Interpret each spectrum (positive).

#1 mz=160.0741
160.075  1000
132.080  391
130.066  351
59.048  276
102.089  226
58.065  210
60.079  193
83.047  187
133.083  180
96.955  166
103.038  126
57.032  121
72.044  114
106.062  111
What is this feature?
Best ion formula, uncertain: C10H10NO+. Retention time: 0.5 min.

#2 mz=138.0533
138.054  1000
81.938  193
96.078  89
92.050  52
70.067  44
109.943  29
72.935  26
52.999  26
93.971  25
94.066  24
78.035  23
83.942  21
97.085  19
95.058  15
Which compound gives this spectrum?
Best ion formula, uncertain: C7H8NO2+. Retention time: 0.6 min.

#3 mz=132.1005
132.102  1000 C6H14NO2+ precursor
58.065  859 C3H8N+ (C3H6O2 lost)
59.073  495
60.080  418 C3H10N+ (C3H4O2 lost)
77.038  326
73.029  273 C3H5O2+ (C3H9N lost)
107.052  177
117.059  150
79.057  86
92.047  78
67.054  74 C5H7+ (CH7NO2 lost)
106.067  74
62.930  58
115.052  56
Which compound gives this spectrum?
Composition C6H14NO2+; not identified further. A better scan would help confirm this. (p = 0.95). Retention time: 0.5 min.
Structure candidates, most likely first: (2-hydroxy-3-oxopropyl)-trimethylazanium, C[N+](C)(C)CC(O)C=O as [M]+, p=0.15 | Beta-alanine betaine, C[N+](C)(C)CCC(=O)[O-] as [M+H]+, p=0.12 | other, p=0.73

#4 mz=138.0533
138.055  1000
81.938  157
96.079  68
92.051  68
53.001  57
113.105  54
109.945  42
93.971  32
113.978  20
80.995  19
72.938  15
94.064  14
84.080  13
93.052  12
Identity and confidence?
Composition C7H8NO2+; not identified further. A better scan would help confirm this. Retention time: 0.7 min.

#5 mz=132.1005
58.064  1000 C3H8N+ (C3H6O2 lost)
132.101  690 C6H14NO2+ precursor
59.073  582
73.028  359 C3H5O2+ (C3H9N lost)
60.081  180 C3H10N+ (C3H4O2 lost)
107.049  103
62.929  84
106.065  78
115.052  70
130.062  67
77.946  40
77.037  39
118.071  35
What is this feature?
Ion C6H14NO2+, likely [M+H]+ of C6H13NO2; structure open. (p = 0.89). Retention time: 0.6 min.
Structure candidates for C6H13NO2 [M+H]+, most likely first: Beta-alanine betaine, C[N+](C)(C)CCC(=O)[O-], p=0.55 | other, p=0.45

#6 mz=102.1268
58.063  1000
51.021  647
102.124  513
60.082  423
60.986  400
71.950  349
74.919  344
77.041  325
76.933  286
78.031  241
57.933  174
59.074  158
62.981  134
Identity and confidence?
Low-mass fragments fit 58.063 C3H8N+. Retention time: 0.4 min.

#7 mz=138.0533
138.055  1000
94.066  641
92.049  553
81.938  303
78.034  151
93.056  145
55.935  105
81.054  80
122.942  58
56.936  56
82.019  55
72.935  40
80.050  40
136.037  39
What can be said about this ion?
Composition C7H8NO2+; not identified further. Retention time: 0.7 min.

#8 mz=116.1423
59.072  1000
58.064  740 C3H8N+ (C4H10 lost)
74.097  170 C4H12N+ (C3H6 lost)
90.902  89
60.984  39
65.037  32
76.937  31
Best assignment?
Ion C7H18N+, likely [M+H]+ of C7H17N; structure open. Class: Organonitrogen compounds. A better scan would help confirm this. (p = 0.89). Retention time: 0.4 min.
Structure candidates for C7H17N [M+H]+, most likely first: Heptylamine, CCCCCCCN, p=0.31 | Methylhexanamine, CCC(C)CC(C)N, p=0.10 | Tuaminoheptane, CCCCCC(C)N, p=0.08 | other, p=0.51

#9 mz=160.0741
130.066  1000 C9H8N+ (CH2O lost)
77.038  623 C6H5+ (C4H5NO lost)
143.072  440
58.065  438
90.045  380
115.055  332 C9H7+ (CH3NO lost)
117.057  311
116.046  232
60.082  229
103.054  173 C8H7+ (C2H3NO lost)
131.068  143
114.046  142
94.062  139
116.060  136
Annotation?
Tentatively quinolin-4-ylmethanol, OCc1ccnc2ccccc12 (C10H9NO, [M+H]+). (p = 0.66). Retention time: 0.5 min.
Structure candidates for C10H9NO [M+H]+, most likely first: quinolin-4-ylmethanol, OCc1ccnc2ccccc12, p=0.66 | other, p=0.34

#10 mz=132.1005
132.101  1000 C6H14NO2+ precursor
59.073  636
58.064  567 C3H8N+ (C3H6O2 lost)
73.027  379 C3H5O2+ (C3H9N lost)
107.048  243
77.038  158
60.081  120 C3H10N+ (C3H4O2 lost)
118.052  82
62.927  72
116.070  41 C5H10NO2+ (CH4 lost)
79.061  35
106.067  29
105.074  29
65.034  27
Annotation?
Ion C6H14NO2+, likely [M+H]+ of C6H13NO2; structure open. (p = 0.89). Retention time: 0.6 min.
Structure candidates for C6H13NO2 [M+H]+, most likely first: Beta-alanine betaine, C[N+](C)(C)CCC(=O)[O-], p=0.55 | other, p=0.45

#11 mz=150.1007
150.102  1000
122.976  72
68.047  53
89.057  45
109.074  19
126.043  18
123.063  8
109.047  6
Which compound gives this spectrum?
Best ion formula, uncertain: C8H12N3+. A better scan would help confirm this. Retention time: 0.5 min.

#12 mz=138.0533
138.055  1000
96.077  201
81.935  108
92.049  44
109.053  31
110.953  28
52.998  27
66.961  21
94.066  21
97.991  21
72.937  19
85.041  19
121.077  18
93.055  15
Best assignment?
Composition C7H8NO2+; not identified further. A better scan would help confirm this. Retention time: 0.8 min.

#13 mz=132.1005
58.065  1000 C3H8N+ (C3H6O2 lost)
59.068  122
77.036  113
90.046  103
89.039  64
94.030  64
55.041  59
107.048  56
81.030  54
63.924  44
91.047  43
65.038  40 C5H5+ (CH9NO2 lost)
73.033  40
66.043  36
Best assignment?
Composition C6H14NO2+; not identified further. A better scan would help confirm this. (p = 0.98). Retention time: 0.5 min.

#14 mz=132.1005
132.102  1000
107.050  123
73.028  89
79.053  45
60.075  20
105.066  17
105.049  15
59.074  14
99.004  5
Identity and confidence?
Best ion formula, uncertain: C6H14NO2+. Retention time: 0.7 min.

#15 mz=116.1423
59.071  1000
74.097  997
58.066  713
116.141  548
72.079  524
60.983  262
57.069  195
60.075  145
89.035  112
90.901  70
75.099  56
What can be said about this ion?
Ranked ion formulas (unconfirmed): C7H18N+ (score 0.53, explains 56%). The first would be C7H17N as [M+H]+. If C7H18N+: peaks explained: 74.097 C4H12N+, 58.066 C3H8N+, 57.069 C4H9+. Precursor loses C3H9N to 57.069. Retention time: 0.4 min.

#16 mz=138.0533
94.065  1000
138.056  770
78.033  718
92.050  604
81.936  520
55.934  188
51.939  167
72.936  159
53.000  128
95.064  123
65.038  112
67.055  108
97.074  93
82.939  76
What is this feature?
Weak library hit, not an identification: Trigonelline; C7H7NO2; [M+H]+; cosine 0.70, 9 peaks. Ranked ion formulas (unconfirmed): C7H8NO2+ (score 0.85, explains 52%). The first would be C7H7NO2 as [M+H]+. If C7H8NO2+: assigned ions: 94.065 C6H8N+, 92.050 C6H6N+, 78.033 C5H4N+, 67.055 C5H7+, 65.038 C5H5+. Precursor loses C2H4O2 to 78.033. Retention time: 0.8 min.

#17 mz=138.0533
55.933  1000
92.050  742 C6H6N+ (CH2O2 lost)
94.065  562 C6H8N+ (CO2 lost)
79.042  503
78.032  399
93.057  303
65.039  299 C5H5+ (C2H3NO2 lost)
81.935  254
51.022  245 C4H3+ (C3H5NO2 lost)
66.034  241 C4H4N+ (C3H4O2 lost)
53.038  213 C4H5+ (C3H3NO2 lost)
52.031  213
54.985  196
67.039  120
What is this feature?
Composition C7H8NO2+; not identified further. Class: Pyridines and derivatives. (p = 1.00). Retention time: 0.7 min.

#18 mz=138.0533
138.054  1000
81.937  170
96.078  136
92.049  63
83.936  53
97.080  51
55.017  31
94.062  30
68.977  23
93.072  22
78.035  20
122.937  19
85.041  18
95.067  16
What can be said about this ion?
Composition C7H8NO2+; not identified further. A better scan would help confirm this. Retention time: 0.8 min.

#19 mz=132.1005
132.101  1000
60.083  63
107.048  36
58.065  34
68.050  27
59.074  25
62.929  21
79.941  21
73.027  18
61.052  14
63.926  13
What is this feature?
Ion C6H14NO2+, likely [M+H]+ of C6H13NO2; structure open. Retention time: 0.5 min.

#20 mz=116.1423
58.066  1000 C3H8N+ (C4H10 lost)
62.927  147
89.036  96
59.071  86
Identity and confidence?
Ion C7H18N+, likely [M+H]+ of C7H17N; structure open. (p = 0.90). Retention time: 0.4 min.
Structure candidates for C7H17N [M+H]+, most likely first: Heptylamine, CCCCCCCN, p=0.30 | Tuaminoheptane, CCCCCC(C)N, p=0.06 | Methylhexanamine, CCC(C)CC(C)N, p=0.05 | other, p=0.59

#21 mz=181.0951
70.066  1000 C4H8N+
98.060  179 C5H8NO+ (C4H5NO lost)
111.052  114
98.983  107
71.064  94
52.939  92
97.073  86
125.070  81 C6H9N2O+ (C3H4O lost)
80.048  79 C5H6N+
56.964  64
91.052  54
131.060  53 C8H7N2+ (CH6O2 lost)
55.019  52 C3H3O+
82.930  50
What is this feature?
Composition C9H13N2O2+; not identified further. A better scan would help confirm this. (p = 0.96). Retention time: 0.5 min.
Structure candidates for C9H12N2O2 [M+H]+, most likely first: CC=C1NC(=O)C2CCCN2C1=O, p=0.16 | other, p=0.84

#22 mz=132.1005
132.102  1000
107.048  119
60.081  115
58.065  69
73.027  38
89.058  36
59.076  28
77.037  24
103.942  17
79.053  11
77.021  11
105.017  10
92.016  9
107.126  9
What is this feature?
Composition C6H14NO2+; not identified further. A better scan would help confirm this. Retention time: 0.8 min.

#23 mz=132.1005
58.064  1000 C3H8N+ (C3H6O2 lost)
132.102  608 C6H14NO2+ precursor
60.080  448 C3H10N+ (C3H4O2 lost)
59.073  394
73.029  351 C3H5O2+ (C3H9N lost)
62.930  282
77.038  279
78.034  185
64.926  123
106.062  118
105.072  100
79.035  98
116.049  96
80.051  88 C5H6N+ (CH8O2 lost)
Identity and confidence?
Composition C6H14NO2+; not identified further. A better scan would help confirm this. (p = 0.98). Retention time: 0.4 min.
Structure candidates, most likely first: Beta-alanine betaine, C[N+](C)(C)CCC(=O)[O-] as [M]+, p=0.23 | Alanine betaine, CC(C(=O)[O-])[N+](C)(C)C as [M+H]+, p=0.06 | (3-hydroxy-2-oxopropyl)-trimethylazanium, C[N+](C)(C)CC(=O)CO as [M]+, p=0.05 | (2-methoxy-2-oxoethyl)-trimethylazanium, COC(=O)C[N+](C)(C)C as [M]+, p=0.04 | other, p=0.62

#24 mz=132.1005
58.066  1000 C3H8N+ (C3H6O2 lost)
64.926  261
65.041  104
62.930  98
77.038  96
59.071  87
55.983  85
53.041  76
67.030  72
52.026  65
92.903  64
53.014  51
56.941  50
51.022  43 C4H3+ (C2H11NO2 lost)
What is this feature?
Composition C6H14NO2+; not identified further. A better scan would help confirm this. (p = 0.94). Retention time: 0.4 min.

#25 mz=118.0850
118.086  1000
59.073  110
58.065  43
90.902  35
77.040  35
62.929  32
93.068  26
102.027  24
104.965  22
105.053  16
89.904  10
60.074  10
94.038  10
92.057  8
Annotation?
Best ion formula, uncertain: C5H12NO2+. Retention time: 0.4 min.

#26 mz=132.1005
132.102  1000 C6H14NO2+ precursor
59.073  637
58.065  565 C3H8N+ (C3H6O2 lost)
73.029  409 C3H5O2+ (C3H9N lost)
60.081  294 C3H10N+ (C3H4O2 lost)
77.037  140
55.017  82 C3H3O+ (C3H11NO lost)
64.930  78
79.056  55
89.035  53
114.063  49
66.046  48
71.032  46
58.031  46
Identity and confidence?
Ion C6H14NO2+, likely [M+H]+ of C6H13NO2; structure open. (p = 0.88). Retention time: 0.7 min.
Structure candidates for C6H13NO2 [M+H]+, most likely first: Beta-alanine betaine, C[N+](C)(C)CCC(=O)[O-], p=0.54 | other, p=0.46

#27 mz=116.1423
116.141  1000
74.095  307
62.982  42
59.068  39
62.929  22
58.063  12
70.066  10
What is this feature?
Ranked ion formulas (unconfirmed): C7H18N+ (score 0.50, explains 42%). Precursor loses C3H6 to 74.095. Low-mass fragments fit 74.095 C4H12N+. Retention time: 0.4 min.

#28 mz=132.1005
58.065  1000 C3H8N+ (C3H6O2 lost)
132.102  764 C6H14NO2+ precursor
59.072  733
107.048  239
73.029  238 C3H5O2+ (C3H9N lost)
60.079  222
77.041  137
61.076  109
106.063  84
116.047  67
55.017  63 C3H3O+ (C3H11NO lost)
79.056  45
59.989  39
116.995  37
Identity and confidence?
Composition C6H14NO2+; not identified further. A better scan would help confirm this. (p = 0.98). Retention time: 0.6 min.
Structure candidates, most likely first: (2-hydroxy-3-oxopropyl)-trimethylazanium, C[N+](C)(C)CC(O)C=O as [M]+, p=0.17 | Beta-alanine betaine, C[N+](C)(C)CCC(=O)[O-] as [M+H]+, p=0.13 | other, p=0.70

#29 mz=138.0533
52.031  1000
78.033  974 C5H4N+ (C2H4O2 lost)
92.049  727 C6H6N+ (CH2O2 lost)
55.935  714
81.937  700
80.049  555 C5H6N+ (C2H2O2 lost)
93.056  550
66.045  477
79.041  443
66.034  402 C4H4N+ (C3H4O2 lost)
94.063  377
67.049  346
108.041  243
77.042  232
Identity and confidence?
Composition C7H8NO2+; not identified further. Class: Pyridines and derivatives. A better scan would help confirm this. (p = 0.98). Retention time: 0.8 min.

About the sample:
Sample origin: Antarctic bacteria
Mass spectrometer: Agilent QTOF
Sample: medium: SCA; treatment: sodium nitroprusside (SNP)
Dataset: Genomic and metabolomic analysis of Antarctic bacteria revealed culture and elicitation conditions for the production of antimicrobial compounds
Keywords: Metabolome, Antarctic, Bacteria
Repository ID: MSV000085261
